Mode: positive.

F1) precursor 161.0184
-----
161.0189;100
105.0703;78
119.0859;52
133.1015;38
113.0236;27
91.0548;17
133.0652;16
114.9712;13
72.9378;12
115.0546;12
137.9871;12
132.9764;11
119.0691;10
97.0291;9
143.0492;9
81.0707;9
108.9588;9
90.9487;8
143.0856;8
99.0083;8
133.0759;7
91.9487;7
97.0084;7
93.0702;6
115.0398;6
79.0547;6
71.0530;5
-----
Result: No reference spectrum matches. No formula scored well. Retention 54 s.

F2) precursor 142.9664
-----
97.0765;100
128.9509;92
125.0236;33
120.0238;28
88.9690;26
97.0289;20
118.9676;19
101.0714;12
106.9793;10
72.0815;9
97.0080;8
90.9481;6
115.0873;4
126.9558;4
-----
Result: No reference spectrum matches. No formula scored well. Retention 78 s.

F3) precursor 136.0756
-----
91.0548;100 "C7H7+ loss of CH3NO"
122.0194;41
136.0758;31 "precursor"
113.0192;14
97.0081;8
99.0037;8
-----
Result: Composition C8H10NO+; not identified further. This scan alone may not settle the call. Retention 81 s.

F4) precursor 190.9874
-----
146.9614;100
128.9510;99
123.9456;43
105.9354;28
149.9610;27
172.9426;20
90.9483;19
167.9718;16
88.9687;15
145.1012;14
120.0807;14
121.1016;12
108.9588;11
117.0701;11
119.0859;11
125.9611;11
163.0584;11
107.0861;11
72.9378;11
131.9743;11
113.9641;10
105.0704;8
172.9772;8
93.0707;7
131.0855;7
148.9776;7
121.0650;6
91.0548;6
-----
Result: Likely inorganic or metal-containing ion. Retention 91 s.

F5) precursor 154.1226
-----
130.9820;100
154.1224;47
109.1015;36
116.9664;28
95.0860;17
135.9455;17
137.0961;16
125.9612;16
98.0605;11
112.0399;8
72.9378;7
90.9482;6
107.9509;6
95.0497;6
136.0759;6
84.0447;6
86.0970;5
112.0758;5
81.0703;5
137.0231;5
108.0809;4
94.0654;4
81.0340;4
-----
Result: Ion formula probably C9H16NO+. Retention 97 s.

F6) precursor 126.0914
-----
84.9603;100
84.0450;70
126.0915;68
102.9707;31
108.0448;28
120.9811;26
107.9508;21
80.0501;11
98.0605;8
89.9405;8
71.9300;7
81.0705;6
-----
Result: Composition C7H12NO+; not identified further. Another ion of the same compound would help confirm this. Retention 115 s.

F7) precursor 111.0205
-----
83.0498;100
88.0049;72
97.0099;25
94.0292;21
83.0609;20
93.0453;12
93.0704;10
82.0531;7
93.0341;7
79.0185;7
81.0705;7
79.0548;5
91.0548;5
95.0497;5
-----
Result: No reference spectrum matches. No formula scored well. Retention 124 s.

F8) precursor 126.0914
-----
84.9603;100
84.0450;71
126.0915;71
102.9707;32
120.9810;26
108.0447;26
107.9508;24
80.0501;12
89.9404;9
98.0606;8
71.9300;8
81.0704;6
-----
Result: Composition C7H12NO+; not identified further. Another ion of the same compound would help confirm this. Retention 154 s.

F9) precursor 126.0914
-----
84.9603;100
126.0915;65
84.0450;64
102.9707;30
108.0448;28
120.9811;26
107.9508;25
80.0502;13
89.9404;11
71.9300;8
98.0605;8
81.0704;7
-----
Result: Ion formula probably C7H12NO+. Possibly formed in the source. Retention 205 s.

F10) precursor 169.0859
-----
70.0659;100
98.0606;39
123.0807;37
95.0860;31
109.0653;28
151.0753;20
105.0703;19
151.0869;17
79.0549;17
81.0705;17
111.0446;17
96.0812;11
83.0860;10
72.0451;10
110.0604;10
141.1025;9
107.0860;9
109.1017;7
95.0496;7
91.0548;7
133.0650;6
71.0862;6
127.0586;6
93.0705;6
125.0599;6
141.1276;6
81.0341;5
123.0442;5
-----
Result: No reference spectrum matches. No formula scored well. Mass differences fit H2O to 151.0753, CH2O2 to 123.0807, C2H4O2 to 109.0653, C2H2O3 to 95.0860. Low-mass fragments fit 125.0599 C7H9O2+, 123.0807 C8H11O+, 111.0446 C6H7O2+, 110.0604 C6H8NO+, 109.1017 C8H13+, 109.0653 C7H9O+, 107.0860 C8H11+, 105.0703 C8H9+, 98.0606 C5H8NO+, 96.0812 C6H10N+, 95.0860 C7H11+, 95.0496 C6H7O+, 93.0705 C7H9+, 91.0548 C7H7+, 83.0860 C6H11+, 81.0705 C6H9+, 81.0341 C5H5O+, 79.0549 C6H7+, 71.0862 C5H11+. Retention 217 s.

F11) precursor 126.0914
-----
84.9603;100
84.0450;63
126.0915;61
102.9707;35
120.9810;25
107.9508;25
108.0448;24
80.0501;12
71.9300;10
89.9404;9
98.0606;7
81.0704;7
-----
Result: Ion formula probably C7H12NO+. This spectrum alone may not be enough to confirm it. Retention 249 s.

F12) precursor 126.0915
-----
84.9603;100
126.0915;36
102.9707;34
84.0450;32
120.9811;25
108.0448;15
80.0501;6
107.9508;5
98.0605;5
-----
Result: Ion formula probably C7H12NO+. Another ion of the same compound would help confirm this. Much of the strong signal is not assigned to this ion. Retention 443 s.

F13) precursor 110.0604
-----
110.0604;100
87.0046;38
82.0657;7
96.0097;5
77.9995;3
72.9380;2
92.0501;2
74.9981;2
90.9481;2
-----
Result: Composition C6H8NO+; not identified further. Possibly formed in the source. Retention 455 s.

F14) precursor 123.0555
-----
79.0185;100 "C5H3O+ loss of CH4N2"
123.0555;97 "precursor"
88.0238;43
70.0133;23
80.0501;15 "C5H6N+ loss of HNCO"
95.0497;15
81.0705;10
100.0249;10
95.0861;9
96.0449;7 "C5H6NO+ loss of HCN"
79.0548;5
-----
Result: Tentatively Nicotinamide, NC(=O)c1cccnc1 or a related isomer (C6H6N2O, [M+H]+). Class: Pyridines and derivatives. Retention 455 s.
Chance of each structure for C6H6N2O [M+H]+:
- Nicotinamide, NC(=O)c1cccnc1 (0.36)
- something else (0.64)

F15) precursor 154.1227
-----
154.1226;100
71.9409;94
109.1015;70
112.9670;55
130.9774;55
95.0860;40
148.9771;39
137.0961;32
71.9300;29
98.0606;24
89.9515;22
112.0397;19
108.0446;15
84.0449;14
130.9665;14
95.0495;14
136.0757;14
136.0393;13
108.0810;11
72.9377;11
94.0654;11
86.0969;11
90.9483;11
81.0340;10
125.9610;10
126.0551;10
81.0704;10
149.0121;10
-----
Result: Ion formula probably C9H16NO+. Possibly formed in the source. Retention 461 s.

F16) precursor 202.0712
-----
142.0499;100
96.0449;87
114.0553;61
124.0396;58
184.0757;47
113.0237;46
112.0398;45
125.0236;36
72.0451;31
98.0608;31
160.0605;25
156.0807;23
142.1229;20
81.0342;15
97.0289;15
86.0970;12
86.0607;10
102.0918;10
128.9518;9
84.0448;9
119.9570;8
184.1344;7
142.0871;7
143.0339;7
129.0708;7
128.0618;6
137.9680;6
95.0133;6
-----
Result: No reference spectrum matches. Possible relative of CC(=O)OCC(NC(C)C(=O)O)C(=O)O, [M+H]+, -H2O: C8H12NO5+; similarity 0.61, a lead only. Ranked ion formulas (unconfirmed): C8H12NO5+ (score 0.74, explains 83%). If C8H12NO5+: peaks explained: 160.0605 C6H10NO4+, 143.0339 C6H7O4+, 142.0499 C6H8NO3+, 125.0236 C6H5O3+, 124.0396 C6H6NO2+, 114.0553 C5H8NO2+, 113.0237 C5H5O3+, 112.0398 C5H6NO2+, 102.0918 C5H12NO+, 98.0608 C5H8NO+, 97.0289 C5H5O2+, 96.0449 C5H6NO+, 95.0133 C5H3O2+, 86.0970 C5H12N+, 86.0607 C4H8NO+, 84.0448 C4H6NO+, 81.0342 C5H5O+, 72.0451 C3H6NO+. Mass differences fit C2H2O to 160.0605, C2H4O2 to 142.0499. Retention 484 s.

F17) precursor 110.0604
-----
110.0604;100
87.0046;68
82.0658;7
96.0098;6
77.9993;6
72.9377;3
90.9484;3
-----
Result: Ion formula probably C6H8NO+. Retention 497 s.

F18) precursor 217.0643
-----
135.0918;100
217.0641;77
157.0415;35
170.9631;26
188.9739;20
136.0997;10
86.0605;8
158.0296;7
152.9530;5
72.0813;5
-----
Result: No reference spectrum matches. No formula scored well. Low-mass fragments fit 135.0918 C8H11N2+, 86.0605 C4H8NO+. Retention 497 s.

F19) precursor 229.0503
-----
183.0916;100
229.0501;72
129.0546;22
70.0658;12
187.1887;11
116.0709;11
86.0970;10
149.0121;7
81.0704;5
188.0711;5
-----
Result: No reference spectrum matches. No formula scored well. Low-mass fragments fit 70.0658 C4H8N+. Retention 498 s.

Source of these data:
Acquired on: Q Exactive
Run type: blank
Project: Comparative genomics metabolomics analysis of Streptomyces species
Tags: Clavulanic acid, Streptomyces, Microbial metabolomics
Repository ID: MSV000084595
